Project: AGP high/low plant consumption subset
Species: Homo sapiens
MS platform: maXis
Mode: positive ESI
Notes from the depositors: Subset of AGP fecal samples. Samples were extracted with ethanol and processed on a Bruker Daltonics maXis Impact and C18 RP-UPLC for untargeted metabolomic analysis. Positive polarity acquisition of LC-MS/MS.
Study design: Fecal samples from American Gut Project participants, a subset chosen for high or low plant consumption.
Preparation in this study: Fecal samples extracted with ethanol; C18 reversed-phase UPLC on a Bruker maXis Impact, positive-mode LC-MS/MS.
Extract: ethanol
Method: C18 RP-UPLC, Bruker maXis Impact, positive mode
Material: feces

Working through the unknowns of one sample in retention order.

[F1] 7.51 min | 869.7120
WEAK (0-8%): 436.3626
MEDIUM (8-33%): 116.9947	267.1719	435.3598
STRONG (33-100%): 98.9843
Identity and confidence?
Ion formula probably C48H103O8P2+. Another ion of the same compound would help confirm this.
Peak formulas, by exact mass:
- 435.3598 C24H52O4P+
- 267.1719 C12H28O4P+
- 98.9843 H4O4P+

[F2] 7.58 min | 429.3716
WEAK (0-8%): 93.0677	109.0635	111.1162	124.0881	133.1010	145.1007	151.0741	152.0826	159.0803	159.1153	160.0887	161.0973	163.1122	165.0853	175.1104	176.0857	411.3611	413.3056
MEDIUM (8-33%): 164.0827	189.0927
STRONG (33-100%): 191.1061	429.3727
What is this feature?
Ion formula probably C29H49O2+.
Peak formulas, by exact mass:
- 429.3727 C29H49O2+ precursor
- 411.3611 C29H47O+ (loss of H2O)
- 191.1061 C12H15O2+
- 164.0827 C10H12O2+•
- 163.1122 C11H15O+
- 159.0803 C11H11O+
- 145.1007 C11H13+
- 133.1010 C10H13+
- 111.1162 C8H15+

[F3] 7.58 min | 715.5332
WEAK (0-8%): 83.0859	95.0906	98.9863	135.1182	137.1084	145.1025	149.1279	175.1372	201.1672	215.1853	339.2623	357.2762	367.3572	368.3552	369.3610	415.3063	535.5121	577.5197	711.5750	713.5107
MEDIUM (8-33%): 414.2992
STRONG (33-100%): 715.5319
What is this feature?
Small ions: 149.1279 C6H17N2O2+, 83.0859 C6H11+. No formula scored well. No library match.

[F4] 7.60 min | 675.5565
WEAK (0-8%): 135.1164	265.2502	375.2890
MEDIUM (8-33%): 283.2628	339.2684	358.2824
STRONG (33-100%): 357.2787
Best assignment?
C42H75O6+; most likely C42H74O6 as [M+H]+. No structure assigned. Class: Steroids and steroid derivatives.
Peak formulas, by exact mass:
- 375.2890 C24H39O3+
- 357.2787 C24H37O2+
- 339.2684 C24H35O+
- 283.2628 C18H35O2+
- 135.1164 C10H15+
Ranked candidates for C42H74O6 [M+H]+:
- CCCCCCC(O)CCCCCCCCCCC(=O)OC1CCC2(C)C(CCC3C2CC(O)C2(C)C(C(C)CCC(=O)O)CCC32)C1 (in silico): 0.08
- CCCCCCC(O)CCCCCCCCCCC(=O)OC1CCC2(C)C(C1)CC(O)C1C2CCC2(C)C(C(C)CCC(=O)O)CCC12 (in silico): 0.06
- none of these: 0.86

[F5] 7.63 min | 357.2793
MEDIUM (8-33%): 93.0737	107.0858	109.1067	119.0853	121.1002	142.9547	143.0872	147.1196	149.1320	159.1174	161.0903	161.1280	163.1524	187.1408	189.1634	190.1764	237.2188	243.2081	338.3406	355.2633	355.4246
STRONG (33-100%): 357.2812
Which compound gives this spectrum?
Ion formula C24H37O2+; adduct and structure open. Possibly formed in the source.

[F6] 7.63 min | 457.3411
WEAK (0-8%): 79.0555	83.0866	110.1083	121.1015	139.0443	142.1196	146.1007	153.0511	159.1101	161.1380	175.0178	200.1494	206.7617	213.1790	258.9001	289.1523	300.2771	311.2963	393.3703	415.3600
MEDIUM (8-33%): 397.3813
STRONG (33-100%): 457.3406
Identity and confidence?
Small ions: 121.1015 C9H13+. No formula scored well. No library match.

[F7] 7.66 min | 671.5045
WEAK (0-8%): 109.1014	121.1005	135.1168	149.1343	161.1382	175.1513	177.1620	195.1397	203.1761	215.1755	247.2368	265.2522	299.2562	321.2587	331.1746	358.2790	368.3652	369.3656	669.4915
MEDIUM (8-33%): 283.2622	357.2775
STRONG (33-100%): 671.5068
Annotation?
Small ions: 135.1168 C10H15+, 121.1005 C9H13+, 109.1014 C8H13+. No formula scored well. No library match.

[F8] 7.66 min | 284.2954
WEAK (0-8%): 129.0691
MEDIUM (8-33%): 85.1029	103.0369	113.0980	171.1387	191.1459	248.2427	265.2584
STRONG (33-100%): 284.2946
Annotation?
Ion formula probably C18H38NO+.
